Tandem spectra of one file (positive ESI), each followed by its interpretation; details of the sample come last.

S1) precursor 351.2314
91.0548 (100.0)[C7H7+] 117.0683 (6.2)[C9H9+] 130.0734 (4.6) 135.0432 (10.1)[C8H7O2+] 141.0697 (4.8)[C11H9+] 149.0617 (8.6) 161.0615 (4.4)[C10H9O2+] 221.0991 (5.3) 227.1043 (37.3)[C15H15O2+] 239.1048 (20.7)[C16H15O2+] 295.1671 (31.6)[C20H23O2+ (loss of C4H8)] 296.1678 (6.8)
[M+H]+ of C24H30O2; probably CC(C)=CCc1c(O)cc(CCc2ccccc2)c(CC=C(C)C)c1O or a near isomer. Class: Stilbenes. Estimated probability 0.79. tR 4.3 min.
Structure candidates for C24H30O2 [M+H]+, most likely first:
- CC(C)=CCc1c(O)cc(CCc2ccccc2)c(CC=C(C)C)c1O (30%)
- none of these (70%)

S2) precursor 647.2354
127.0370 (5.3) 137.0955 (6.4)[C9H13O+] 149.0959 (4.4)[C10H13O+] 153.0177 (100.0)[C7H5O4+] 171.0295 (12.5)[C7H7O5+] 191.1429 (10.3)[C13H19O+] 193.1576 (17.0)[C13H21O+] 221.1545 (12.5)[C14H21O2+] 237.1485 (8.1)[C14H21O3+] 297.0613 (11.4)[C13H13O8+] 315.0715 (31.5)[C13H15O9+] 316.0677 (4.1)
Ion formula probably C32H39O14+. Estimated probability 0.52. tR 2.6 min.
Structure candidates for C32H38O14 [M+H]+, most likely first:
- O=C(OCC1OC(OC(CCCCc2ccc(O)c(O)c2)CCc2ccc(O)c(O)c2)C(O)C(O)C1O)c1cc(O)c(O)c(O)c1 (34%)
- none of these (66%)

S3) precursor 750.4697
227.1050 (13.8)[C15H15O2+] 239.1054 (11.2)[C16H15O2+] 293.1528 (6.7)[C20H21O2+] 295.1684 (17.8)[C20H23O2+] 299.1627 (11.1)[C19H23O3+] 311.1630 (6.0)[C20H23O3+] 367.2260 (100.0)[C24H31O3+] 368.2290 (19.4)
C48H64NO6+; most likely C24H30O3 as [2M+NH4]+. No structure assigned. Another ion of the same compound would help confirm this. Estimated probability 0.74. tR 4.0 min.

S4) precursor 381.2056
81.0646 (9.0) 91.0532 (100.0)[C7H7+] 105.0686 (22.8)[C8H9+] 109.0689 (12.0) 117.0519 (11.2) 151.0373 (8.8)[C8H7O3+] 155.0853 (14.9)[C12H11+] 159.0813 (12.9)[C11H11O+] 163.0376 (36.7)[C9H7O3+] 181.0271 (9.8) 189.0579 (33.8) 218.1122 (9.0) 239.1141 (13.9) 267.1009 (96.1)[C17H15O3+] 279.1364 (28.9)[C19H19O2+] 295.1354 (9.6)[C19H19O3+ (loss of C5H10O)] 305.1523 (17.5)[C21H21O2+ (loss of C3H8O2)] 307.1367 (40.6) 323.1647 (60.0)[C21H23O3+ (loss of C3H6O)] 324.1648 (11.0) 363.1983 (62.8)[C24H27O3+ (loss of H2O)] 364.2062 (13.2)
Ion formula probably C24H29O4+. Estimated probability 0.56. tR 3.8 min.

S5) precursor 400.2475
91.0538 (40.2)[C7H7+] 105.0715 (15.2)[C8H9+] 131.0578 (5.2) 147.1154 (7.5) 159.0762 (5.0)[C9H12NaO+] 171.0798 (5.6) 189.0920 (8.8)[C12H13O2+] 193.0943 (4.2) 207.0804 (4.6) 239.1063 (18.5)[C14H16NaO2+] 240.1107 (4.8) 293.1522 (34.6) 311.1672 (20.8) 312.1779 (6.1) 347.2001 (6.0) 365.2107 (34.3) 366.2113 (6.6) 383.2219 (100.0)[C22H32NaO4+ (loss of NH3)] 384.2227 (29.9)
Ion formula probably C22H35NNaO4+. Another ion of the same compound would help confirm this. Estimated probability 0.65. tR 3.6 min.

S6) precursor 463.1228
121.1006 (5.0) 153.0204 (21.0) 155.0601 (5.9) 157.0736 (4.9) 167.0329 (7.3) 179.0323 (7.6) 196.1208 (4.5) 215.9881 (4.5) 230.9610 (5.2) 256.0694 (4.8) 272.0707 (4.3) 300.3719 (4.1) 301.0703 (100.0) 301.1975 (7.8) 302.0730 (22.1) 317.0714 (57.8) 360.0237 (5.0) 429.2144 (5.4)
The ion is C22H23O11+. Some main peaks are unassigned, so the spectrum may be mixed. tR 2.4 min.

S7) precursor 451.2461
117.0676 (8.7) 119.0832 (7.0) 125.0281 (5.8) 130.0861 (5.7) 145.1032 (4.4) 147.1180 (7.9)[C11H15+] 157.1055 (9.2) 161.1319 (5.1)[C12H17+] 166.0421 (4.8) 173.1346 (11.1)[C13H17+] 193.0112 (16.2)[C9H5O5+] 194.0154 (6.9) 195.0287 (100.0)[C9H7O5+] 196.0300 (9.3) 201.1637 (37.2)[C15H21+] 207.0335 (5.6) 210.0574 (7.7) 211.0260 (8.7) 221.0478 (5.0) 251.0942 (23.9)[C13H15O5+] 269.2260 (4.5)[C20H29+] 277.1047 (20.1)[C15H17O5+]
Ion formula probably C28H35O5+. Estimated probability 0.79. tR 4.5 min.

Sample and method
Mass spectrometer: Maxis II HD Bruker q-TOF
Material: 2,4-bis(3-methylbut-2-enyl)-5-(2-phenylethyl)benzene-1,3-diol
Run type: standard
Dataset: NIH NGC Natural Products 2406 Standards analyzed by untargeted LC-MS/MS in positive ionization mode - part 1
